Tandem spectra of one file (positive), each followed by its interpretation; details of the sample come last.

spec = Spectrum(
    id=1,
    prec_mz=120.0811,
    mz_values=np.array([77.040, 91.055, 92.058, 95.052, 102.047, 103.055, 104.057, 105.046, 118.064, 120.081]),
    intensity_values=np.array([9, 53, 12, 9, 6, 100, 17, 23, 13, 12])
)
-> Composition C8H10N+; not identified further. This scan alone may not settle the call. Estimated probability 0.98. Observed at 30 s.
Fragment ions: 91.055: C7H7+ (CH3N lost) | 103.055: C8H7+ (NH3 lost) | 120.081: C8H10N+ precursor

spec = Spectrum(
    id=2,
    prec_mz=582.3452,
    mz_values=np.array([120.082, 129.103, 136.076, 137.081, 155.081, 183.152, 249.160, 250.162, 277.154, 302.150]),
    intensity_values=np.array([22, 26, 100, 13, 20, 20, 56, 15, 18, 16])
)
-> Low-mass fragments fit 155.081 C7H11N2O2+, 136.076 C8H10NO+, 129.103 C6H13N2O+. No confident formula. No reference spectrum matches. Observed at 265 s.

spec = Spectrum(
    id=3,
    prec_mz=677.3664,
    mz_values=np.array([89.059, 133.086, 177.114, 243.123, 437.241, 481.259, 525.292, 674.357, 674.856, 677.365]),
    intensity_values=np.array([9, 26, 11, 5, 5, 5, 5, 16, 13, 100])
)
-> Ion C36H49N6O7+, likely [M+H]+ of C36H48N6O7; structure open. This scan alone may not settle the call. Estimated probability 0.86. Observed at 267 s.
Candidates for C36H48N6O7 [M+H]+, with the chance of each: CCC(C)C(N)C(=O)NC(C(=O)NC(Cc1ccc(O)cc1)C(=O)N1CCCC1C(=O)NC(Cc1c[nH]c2ccccc12)C(=O)O)C(C)C: 0.16 | CCC(C)C(NC(=O)C(N)C(C)C)C(=O)NC(Cc1ccc(O)cc1)C(=O)N1CCCC1C(=O)NC(Cc1c[nH]c2ccccc12)C(=O)O (in silico): 0.11 | something else: 0.73
Fragment ions: 243.123: C12H19O5+ | 437.241: C21H33N4O6+

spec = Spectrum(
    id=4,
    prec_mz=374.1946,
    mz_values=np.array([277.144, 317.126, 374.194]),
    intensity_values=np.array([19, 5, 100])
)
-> Ion C19H29NNaO5+, likely [M+Na]+ of C19H29NO5; structure open. Likely class: Carboxylic acids and derivatives. This scan alone may not settle the call. Estimated probability 0.89. Observed at 323 s.
Fragment ions: 277.144: C16H21O4+ (C3H8NNaO lost) | 374.194: C19H29NNaO5+ precursor

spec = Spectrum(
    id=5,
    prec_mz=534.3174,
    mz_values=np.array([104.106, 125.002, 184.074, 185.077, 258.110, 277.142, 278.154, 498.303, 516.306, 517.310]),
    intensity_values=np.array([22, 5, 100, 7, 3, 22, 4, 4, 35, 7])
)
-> A weak lead: PC 18:2, C26H48NO8P, [M+H]+. This scan alone may not settle the call. Estimated probability 0.68. Observed at 332 s.
Fragment ions: 104.106: C5H14NO+ | 278.154: C19H20NO+

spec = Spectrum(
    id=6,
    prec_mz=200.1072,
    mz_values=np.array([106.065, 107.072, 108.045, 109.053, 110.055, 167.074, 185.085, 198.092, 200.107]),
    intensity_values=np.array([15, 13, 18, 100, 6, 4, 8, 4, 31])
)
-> Tentatively 3-(4-methylanilino)phenol, Cc1ccc(Nc2cccc(O)c2)cc1 or a related isomer (C13H13NO, [M+H]+). Likely class: Benzene and substituted derivatives. Estimated probability 0.50. Observed at 335 s.
Fragment ions: 106.065: C7H8N+ (C6H6O lost) | 107.072: C7H9N+• | 108.045: C6H6NO+ (C7H8 lost) | 109.053: C6H7NO+• | 200.107: C13H14NO+ precursor

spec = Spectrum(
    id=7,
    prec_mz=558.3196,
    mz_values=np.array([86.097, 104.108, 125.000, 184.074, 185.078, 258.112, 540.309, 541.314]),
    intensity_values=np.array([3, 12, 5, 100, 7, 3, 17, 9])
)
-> Ion C28H49NO8P+, likely [M+H]+ of C28H48NO8P; structure open. Estimated probability 0.90. Observed at 336 s.
Fragment ions: 104.108: C5H14NO+ | 125.000: C2H6O4P+ | 540.309: C28H47NO7P+ (H2O lost)

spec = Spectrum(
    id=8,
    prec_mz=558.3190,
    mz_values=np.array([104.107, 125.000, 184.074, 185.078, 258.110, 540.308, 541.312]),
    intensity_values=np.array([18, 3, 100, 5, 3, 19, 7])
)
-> Ion C28H49NO8P+, likely [M+H]+ of C28H48NO8P; structure open. Estimated probability 0.90. Observed at 341 s.
Fragment ions: 104.107: C5H14NO+ | 540.308: C28H47NO7P+ (H2O lost)

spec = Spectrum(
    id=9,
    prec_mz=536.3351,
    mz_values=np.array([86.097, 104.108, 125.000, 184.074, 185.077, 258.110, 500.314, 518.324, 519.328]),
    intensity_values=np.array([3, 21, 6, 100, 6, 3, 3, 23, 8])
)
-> Ion C26H51NO8P+, likely [M+H]+ of C26H50NO8P; structure open. Likely class: Glycerophospholipids. Estimated probability 0.81. Observed at 347 s.
Fragment ions: 104.108: C5H14NO+ | 125.000: C2H6O4P+ | 518.324: C26H49NO7P+ (H2O lost)

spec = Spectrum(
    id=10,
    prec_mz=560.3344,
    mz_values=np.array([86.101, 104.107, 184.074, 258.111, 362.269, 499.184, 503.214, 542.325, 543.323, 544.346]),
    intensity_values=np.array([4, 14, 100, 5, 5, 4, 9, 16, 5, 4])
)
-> Ion C28H51NO8P+, likely [M+H]+ of C28H50NO8P; structure open. Likely class: Glycerophospholipids. Estimated probability 0.98. Observed at 368 s.
Fragment ions: 104.107: C5H14NO+ | 258.111: C8H21NO6P+ | 362.269: C22H36NO3+ | 542.325: C28H49NO7P+ (H2O lost)

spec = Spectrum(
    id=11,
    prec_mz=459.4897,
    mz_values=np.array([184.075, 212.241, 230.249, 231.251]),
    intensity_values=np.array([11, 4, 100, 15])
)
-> Best ion formula, uncertain: C28H63N2O2+. Estimated probability 0.71. Observed at 369 s.
Fragment ions: 230.249: C14H32NO+

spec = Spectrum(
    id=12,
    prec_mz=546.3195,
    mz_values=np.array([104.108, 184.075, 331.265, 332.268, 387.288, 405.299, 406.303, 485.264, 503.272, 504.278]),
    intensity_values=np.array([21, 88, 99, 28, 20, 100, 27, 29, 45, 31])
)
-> Best ion formula, uncertain: C27H49NO8P+. Observed at 376 s.

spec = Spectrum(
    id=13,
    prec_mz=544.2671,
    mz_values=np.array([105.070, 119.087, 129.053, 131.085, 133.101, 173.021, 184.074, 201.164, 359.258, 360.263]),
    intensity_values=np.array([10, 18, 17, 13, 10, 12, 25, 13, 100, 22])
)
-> Composition C26H43NO9P+; not identified further. Observed at 380 s.

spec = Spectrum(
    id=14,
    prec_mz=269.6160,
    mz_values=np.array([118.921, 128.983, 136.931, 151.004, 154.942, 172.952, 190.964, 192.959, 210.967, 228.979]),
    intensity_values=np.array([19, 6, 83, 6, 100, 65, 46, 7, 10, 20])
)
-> Likely inorganic or metal-containing ion. Estimated probability 0.80. Observed at 387 s.

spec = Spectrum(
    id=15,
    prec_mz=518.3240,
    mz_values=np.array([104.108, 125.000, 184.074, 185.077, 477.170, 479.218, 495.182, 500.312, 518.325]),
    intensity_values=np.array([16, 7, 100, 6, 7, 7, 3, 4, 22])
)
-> Ion C26H49NO7P+, likely [M+H]+ of C26H48NO7P; structure open. Likely class: Glycerophospholipids. Estimated probability 0.87. Observed at 390 s.
Fragment ions: 104.108: C5H14NO+ | 125.000: C2H6O4P+ | 518.325: C26H49NO7P+ precursor

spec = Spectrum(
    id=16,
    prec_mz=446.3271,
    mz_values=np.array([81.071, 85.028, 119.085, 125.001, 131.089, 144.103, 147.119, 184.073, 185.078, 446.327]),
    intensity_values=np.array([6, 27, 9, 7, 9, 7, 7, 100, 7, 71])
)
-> Low-mass fragments fit 119.085 C9H11+, 85.028 C4H5O2+. No confident formula. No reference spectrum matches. Observed at 413 s.

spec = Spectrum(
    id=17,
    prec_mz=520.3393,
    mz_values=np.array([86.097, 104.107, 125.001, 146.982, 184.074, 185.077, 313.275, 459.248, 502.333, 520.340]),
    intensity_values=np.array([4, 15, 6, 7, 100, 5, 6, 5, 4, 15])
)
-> A weak lead: LPC 18:2, C26H50NO7P, [M+H]+. Estimated probability 0.54. Observed at 417 s.
Fragment ions: 104.107: C5H14NO+ | 125.001: C2H6O4P+ | 313.275: C19H37O3+ | 520.340: C26H51NO7P+ precursor

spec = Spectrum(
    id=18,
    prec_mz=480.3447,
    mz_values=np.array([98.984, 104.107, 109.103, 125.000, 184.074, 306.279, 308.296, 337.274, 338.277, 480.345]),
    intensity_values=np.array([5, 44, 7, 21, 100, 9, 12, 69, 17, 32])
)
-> A weak lead: LPE O-19:1, C24H50NO6P, [M+H]+. Estimated probability 0.66. Observed at 417 s.
Fragment ions: 98.984: H4O4P+ | 104.107: C5H14NO+ | 125.000: C2H6O4P+ | 308.296: C20H38NO+ | 337.274: C21H37O3+ | 480.345: C24H51NO6P+ precursor

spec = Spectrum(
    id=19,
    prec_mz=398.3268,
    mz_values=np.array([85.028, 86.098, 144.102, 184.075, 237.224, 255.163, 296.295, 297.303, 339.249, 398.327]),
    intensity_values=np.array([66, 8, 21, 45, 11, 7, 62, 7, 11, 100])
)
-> Low-mass fragments fit 144.102 C7H14NO2+, 85.028 C4H5O2+. No confident formula. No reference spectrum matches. Observed at 420 s.

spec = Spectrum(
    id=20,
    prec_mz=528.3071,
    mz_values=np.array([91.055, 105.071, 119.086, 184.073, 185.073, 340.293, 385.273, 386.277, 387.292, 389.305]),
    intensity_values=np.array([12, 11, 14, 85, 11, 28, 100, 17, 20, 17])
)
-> Composition C27H47NO7P+; not identified further. Likely class: Glycerophospholipids. This scan alone may not settle the call. Estimated probability 0.95. Observed at 428 s.
Fragment ions: 91.055: C7H7+ | 105.071: C8H9+ | 119.086: C9H11+ | 385.273: C18H42O6P+ | 387.292: C25H39O3+ | 389.305: C25H41O3+

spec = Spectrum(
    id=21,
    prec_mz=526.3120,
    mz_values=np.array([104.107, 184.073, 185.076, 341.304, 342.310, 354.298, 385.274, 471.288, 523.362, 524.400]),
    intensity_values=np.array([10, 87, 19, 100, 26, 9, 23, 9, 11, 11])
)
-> Composition C24H49NO9P+; not identified further. Observed at 442 s.

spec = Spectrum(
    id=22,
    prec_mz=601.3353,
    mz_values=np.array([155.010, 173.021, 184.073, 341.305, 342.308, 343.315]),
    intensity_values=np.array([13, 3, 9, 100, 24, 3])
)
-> Likely the lipid LPI 18:0 (C27H53O12P, [M+H]+). Estimated probability 0.78. Observed at 444 s.
Fragment ions: 155.010: C3H8O5P+ | 341.305: C21H41O3+

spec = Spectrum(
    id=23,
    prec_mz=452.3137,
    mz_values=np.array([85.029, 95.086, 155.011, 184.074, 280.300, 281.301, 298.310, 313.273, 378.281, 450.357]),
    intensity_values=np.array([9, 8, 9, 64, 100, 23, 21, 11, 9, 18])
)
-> Likely the lipid LPE O-17:1 (C22H46NO6P, [M+H]+). Estimated probability 0.86. Observed at 445 s.
Fragment ions: 85.029: C4H5O2+ | 95.086: C7H11+ | 155.011: C3H8O5P+ | 280.300: C19H38N+

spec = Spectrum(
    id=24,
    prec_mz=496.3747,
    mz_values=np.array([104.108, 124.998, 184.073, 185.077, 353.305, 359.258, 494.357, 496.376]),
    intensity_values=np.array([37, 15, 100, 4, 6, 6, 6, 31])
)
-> Ion C25H55NO6P+, likely [M+H]+ of C25H54NO6P; structure open. Estimated probability 0.96. Observed at 449 s.
Candidates for C25H54NO6P [M+H]+, with the chance of each: 1-O-hexadecyl-2-C-methyl-3-phosphatidylcholine, CCCCCCCCCCCCCCCCOCC(C)(O)COP(=O)([O-])OCC[N+](C)(C)C: 0.30 | 1-O-Hexadecyl-2-O-methyl-rac-glycero-3-phosphocholine, CCCCCCCCCCCCCCCCOCC(COP(=O)([O-])OCC[N+](C)(C)C)OC: 0.06 | something else: 0.64
Fragment ions: 104.108: C5H14NO+ | 353.305: C22H41O3+ | 496.376: C25H55NO6P+ precursor

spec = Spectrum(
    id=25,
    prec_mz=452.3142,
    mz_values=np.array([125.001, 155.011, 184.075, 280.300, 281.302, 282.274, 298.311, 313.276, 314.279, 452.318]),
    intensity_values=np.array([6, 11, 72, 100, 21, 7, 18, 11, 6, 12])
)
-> Likely the lipid LPE O-17:1 (C22H46NO6P, [M+H]+). Estimated probability 0.84. Observed at 451 s.
Fragment ions: 155.011: C3H8O5P+ | 280.300: C19H38N+ | 298.311: C19H40NO+ | 313.276: C19H37O3+ | 452.318: C22H47NO6P+ precursor

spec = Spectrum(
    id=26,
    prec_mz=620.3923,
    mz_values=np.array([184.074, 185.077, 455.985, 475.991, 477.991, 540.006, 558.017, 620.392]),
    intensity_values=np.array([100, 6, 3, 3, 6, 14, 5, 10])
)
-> Best ion formula, uncertain: C31H59NO9P+. Observed at 454 s.

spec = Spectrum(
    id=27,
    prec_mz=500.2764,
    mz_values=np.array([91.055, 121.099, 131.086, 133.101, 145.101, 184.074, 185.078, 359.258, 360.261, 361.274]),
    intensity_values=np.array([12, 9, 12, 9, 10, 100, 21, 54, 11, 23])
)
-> Best ion formula, uncertain: C25H43NO7P+. Likely class: Glycerophospholipids. Estimated probability 0.79. Observed at 459 s.
Fragment ions: 131.086: C10H11+ | 133.101: C10H13+ | 145.101: C11H13+ | 359.258: C23H35O3+ | 361.274: C23H37O3+

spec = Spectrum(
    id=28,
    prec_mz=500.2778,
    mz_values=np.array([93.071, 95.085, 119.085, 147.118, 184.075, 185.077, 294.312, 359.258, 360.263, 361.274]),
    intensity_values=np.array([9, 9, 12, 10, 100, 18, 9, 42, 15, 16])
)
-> Best ion formula, uncertain: C25H43NO7P+. Likely class: Glycerophospholipids. Estimated probability 0.79. Observed at 462 s.
Fragment ions: 93.071: C7H9+ | 147.118: C11H15+ | 359.258: C23H35O3+ | 361.274: C23H37O3+

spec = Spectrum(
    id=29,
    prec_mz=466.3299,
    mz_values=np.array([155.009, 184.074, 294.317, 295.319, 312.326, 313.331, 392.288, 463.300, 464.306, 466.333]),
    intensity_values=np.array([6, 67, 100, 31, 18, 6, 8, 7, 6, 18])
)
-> Ion C23H49NO6P+, likely [M+H]+ of C23H48NO6P; structure open. Likely class: Glycerophospholipids. This scan alone may not settle the call. Estimated probability 0.77. Observed at 462 s.
Fragment ions: 294.317: C20H40N+ | 466.333: C23H49NO6P+ precursor

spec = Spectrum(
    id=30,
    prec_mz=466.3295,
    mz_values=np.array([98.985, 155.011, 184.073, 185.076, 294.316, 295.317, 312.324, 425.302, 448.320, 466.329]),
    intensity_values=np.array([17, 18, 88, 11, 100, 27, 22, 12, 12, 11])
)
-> Ion C23H49NO6P+, likely [M+H]+ of C23H48NO6P; structure open. Estimated probability 0.95. Observed at 464 s.
Fragment ions: 98.985: H4O4P+ | 155.011: C3H8O5P+ | 294.316: C20H40N+ | 425.302: C21H46O6P+ (C2H3N lost) | 448.320: C23H47NO5P+ (H2O lost) | 466.329: C23H49NO6P+ precursor

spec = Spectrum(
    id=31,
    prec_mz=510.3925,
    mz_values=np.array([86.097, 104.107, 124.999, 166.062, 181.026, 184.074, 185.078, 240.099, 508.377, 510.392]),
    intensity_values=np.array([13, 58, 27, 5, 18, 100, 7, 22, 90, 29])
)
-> Ion C26H57NO6P+, likely [M+H]+ of C26H56NO6P; structure open. Likely class: Glycerophospholipids. Estimated probability 0.98. Observed at 477 s.
Fragment ions: 86.097: C5H12N+ | 104.107: C5H14NO+ | 181.026: C5H10O5P+ | 510.392: C26H57NO6P+ precursor

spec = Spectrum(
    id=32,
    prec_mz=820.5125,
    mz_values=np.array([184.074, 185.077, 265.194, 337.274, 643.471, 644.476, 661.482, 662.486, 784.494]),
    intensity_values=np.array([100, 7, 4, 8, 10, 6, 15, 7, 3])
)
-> Likely the lipid PE 40:8;O2 (C45H74NO10P, [M+H]+). Estimated probability 0.72. Observed at 503 s.
Fragment ions: 337.274: C21H37O3+ | 643.471: C36H68O7P+

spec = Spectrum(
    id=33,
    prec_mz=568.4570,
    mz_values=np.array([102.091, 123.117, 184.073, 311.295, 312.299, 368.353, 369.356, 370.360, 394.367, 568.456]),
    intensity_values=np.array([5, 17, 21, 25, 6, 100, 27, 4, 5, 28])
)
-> Ion C33H62NO6+, likely [M+H]+ of C33H61NO6; structure open. Estimated probability 0.84. Observed at 513 s.
Candidates for C33H61NO6 [M+H]+, with the chance of each: CCCCCCCCCCCCCCCCCC(=O)OCCN1C(C)(C)CC(OC(=O)CCC(=O)O)CC1(C)C (in silico): 0.21 | something else: 0.79
Fragment ions: 102.091: C5H12NO+ | 123.117: C9H15+ | 311.295: C20H39O2+ | 368.353: C23H46NO2+ | 568.456: C33H62NO6+ precursor

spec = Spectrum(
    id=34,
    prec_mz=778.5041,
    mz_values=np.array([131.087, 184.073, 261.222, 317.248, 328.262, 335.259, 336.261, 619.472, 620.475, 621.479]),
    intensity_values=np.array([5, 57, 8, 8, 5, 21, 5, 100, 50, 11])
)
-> Ion C43H73NO9P+, likely [M+H]+ of C43H72NO9P; structure open. Estimated probability 0.72. Observed at 525 s.
Fragment ions: 131.087: C10H11+ | 261.222: C18H29O+ | 317.248: C21H33O2+ | 335.259: C21H35O3+

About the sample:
Source given for the study: food metagenome
Mass spectrometer: maXis
Run details: method: C18 reverse phase UHPLC, ESI positive, Bruker maXis impact HD; setting: solid material, frozen; material: Shrimp_cooked_NS_as_to_cooking_method; extract: ethanol-water (19:1)
Project: GFOP - Food - Beverage - Data set 1
Keywords: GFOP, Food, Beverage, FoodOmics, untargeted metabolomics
